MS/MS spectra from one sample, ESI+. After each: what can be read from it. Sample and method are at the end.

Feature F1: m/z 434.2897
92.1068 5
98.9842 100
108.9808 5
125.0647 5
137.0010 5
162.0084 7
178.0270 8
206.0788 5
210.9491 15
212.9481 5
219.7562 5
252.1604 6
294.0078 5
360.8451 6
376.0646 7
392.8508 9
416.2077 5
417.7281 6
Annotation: Ion formula probably C25H40NO5+. A better scan would help confirm this. RT 81.0 min.

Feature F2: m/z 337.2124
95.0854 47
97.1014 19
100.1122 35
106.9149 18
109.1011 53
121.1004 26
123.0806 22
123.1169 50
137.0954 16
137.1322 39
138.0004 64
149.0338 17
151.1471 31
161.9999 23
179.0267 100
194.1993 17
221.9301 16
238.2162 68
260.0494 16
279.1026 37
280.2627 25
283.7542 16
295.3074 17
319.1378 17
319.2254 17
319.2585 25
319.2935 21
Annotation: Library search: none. Formula: undetermined. By mass alone: 137.1322 C10H17+, 123.1169 C9H15+, 109.1011 C8H13+, 100.1122 C6H14N+, 97.1014 C7H13+, 95.0854 C7H11+. RT 81.0 min.

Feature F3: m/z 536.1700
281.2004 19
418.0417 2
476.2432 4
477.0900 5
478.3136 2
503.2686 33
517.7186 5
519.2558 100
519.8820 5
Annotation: Likely siloxane background ion. A better scan would help confirm this. RT 81.1 min.

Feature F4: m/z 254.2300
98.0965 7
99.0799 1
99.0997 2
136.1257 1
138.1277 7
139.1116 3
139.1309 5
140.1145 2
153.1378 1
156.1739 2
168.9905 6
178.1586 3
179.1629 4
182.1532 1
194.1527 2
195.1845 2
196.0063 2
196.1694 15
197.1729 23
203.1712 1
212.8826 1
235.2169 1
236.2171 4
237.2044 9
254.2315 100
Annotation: Ion formula probably C15H29N2O+. What was isolated is the M+1 isotope of that ion. RT 81.1 min.

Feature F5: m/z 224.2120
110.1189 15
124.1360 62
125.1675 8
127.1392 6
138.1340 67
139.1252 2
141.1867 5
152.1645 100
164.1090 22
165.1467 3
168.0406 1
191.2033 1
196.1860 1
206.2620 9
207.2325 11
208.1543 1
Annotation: The ion is C13H26N3+. A better scan would help confirm this. Some main peaks are unassigned, so the spectrum may be mixed. RT 81.2 min.

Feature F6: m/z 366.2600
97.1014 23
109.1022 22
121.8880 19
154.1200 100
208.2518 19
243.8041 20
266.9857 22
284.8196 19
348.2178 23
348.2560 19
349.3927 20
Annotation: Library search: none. Formula: undetermined. By mass alone: 109.1022 C8H13+, 97.1014 C7H13+. RT 81.3 min.

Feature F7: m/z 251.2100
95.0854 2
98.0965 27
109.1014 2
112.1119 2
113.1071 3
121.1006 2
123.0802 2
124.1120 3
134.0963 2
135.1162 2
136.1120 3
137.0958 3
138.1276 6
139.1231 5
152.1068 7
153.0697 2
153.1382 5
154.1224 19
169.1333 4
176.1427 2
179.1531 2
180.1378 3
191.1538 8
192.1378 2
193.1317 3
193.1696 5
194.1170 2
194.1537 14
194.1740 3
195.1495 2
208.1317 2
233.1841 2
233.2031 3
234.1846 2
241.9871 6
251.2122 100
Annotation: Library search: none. Tentative formulas, best first: C15H27N2O+, score 0.89. If right, neutral C15H26N2O, [M+H]+. If C15H27N2O+: peaks explained: 234.1846 C15H24NO+, 195.1495 C11H19N2O+, 194.1537 C12H20NO+, 193.1696 C12H21N2+, 192.1378 C12H18NO+, 191.1538 C12H19N2+, 180.1378 C11H18NO+, 179.1531 C11H19N2+, 176.1427 C12H18N+, 169.1333 C9H17N2O+, 154.1224 C9H16NO+, 153.1382 C9H17N2+, 152.1068 C9H14NO+, 139.1231 C8H15N2+, 138.1276 C9H16N+, 137.0958 C9H13O+, 136.1120 C9H14N+, 135.1162 C10H15+, 134.0963 C9H12N+, 124.1120 C8H14N+, 123.0802 C8H11O+, 121.1006 C9H13+, 113.1071 C6H13N2+, 112.1119 C7H14N+, 109.1014 C8H13+, 98.0965 C6H12N+, 95.0854 C7H11+. RT 81.3 min.

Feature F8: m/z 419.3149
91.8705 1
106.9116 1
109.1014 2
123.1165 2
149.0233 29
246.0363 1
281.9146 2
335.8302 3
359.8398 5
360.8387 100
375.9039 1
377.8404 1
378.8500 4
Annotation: Ion formula probably C26H43O4+. A better scan would help confirm this. Some main peaks are unassigned, so the spectrum may be mixed. RT 81.4 min.

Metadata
Sample origin: Homo sapiens
Instrument: LTQ Orbitrap Velos
Material: primary human airway epithelial cells
Method: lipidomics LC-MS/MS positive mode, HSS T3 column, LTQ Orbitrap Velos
Time: 36 h
Treatment: mock infection
Project: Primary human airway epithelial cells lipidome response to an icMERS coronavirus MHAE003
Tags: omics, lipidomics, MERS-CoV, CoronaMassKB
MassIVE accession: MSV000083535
